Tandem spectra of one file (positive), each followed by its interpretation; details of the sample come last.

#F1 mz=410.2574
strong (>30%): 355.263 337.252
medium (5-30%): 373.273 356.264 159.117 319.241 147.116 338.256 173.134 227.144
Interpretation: Best ion formula, uncertain: C22H36NO6+. This spectrum alone may not be enough to confirm it. Some main peaks are unassigned, so the spectrum may be mixed. Retention 333 s.

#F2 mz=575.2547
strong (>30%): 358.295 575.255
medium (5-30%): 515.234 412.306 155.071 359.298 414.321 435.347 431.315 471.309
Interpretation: Ion formula C33H36FN2O6+; adduct and structure open. A better scan would help confirm this. Some main peaks are unassigned, so the spectrum may be mixed. Retention 338 s.

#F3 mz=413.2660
strong (>30%): 413.265 [precursor]
medium (5-30%): 411.217 355.261 95.088 [C7H11+] 93.070 [C7H9+] 357.274 121.099 159.118 [C12H15+] 135.116 191.182 [C14H23+]
Interpretation: Ion C24H38NaO4+, likely [M+Na]+ of C24H38O4; structure open. Likely class: Steroids and steroid derivatives. Estimated probability 0.84. Retention 333 s.
Structure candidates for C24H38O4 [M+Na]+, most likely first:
3a,7k-chenodeoxy-cholic-acid, CC(CCC(=O)O)C1CCC2C3C(=O)CC4CC(O)CCC4(C)C3CCC12C 0.23
12-Ketolithocholic acid, CC(CCC(=O)O)C1CCC2C3CCC4CC(O)CCC4(C)C3CC(=O)C12C 0.08
Apocholic acid, CC(CCC(=O)O)C1CCC2=C3CCC4CC(O)CCC4(C)C3CC(O)C21C 0.03
other 0.66

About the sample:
Organism: Homo sapiens
MS platform: maXis
Preparation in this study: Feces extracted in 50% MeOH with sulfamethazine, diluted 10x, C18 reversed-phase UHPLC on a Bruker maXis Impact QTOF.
Method: C18 RP-UHPLC, Bruker maXis Impact
Treatment: no buffer
Clinical group: HIV infection with opioid and methamphetamine addiction
Material: feces
Extract: 50% methanol
Title: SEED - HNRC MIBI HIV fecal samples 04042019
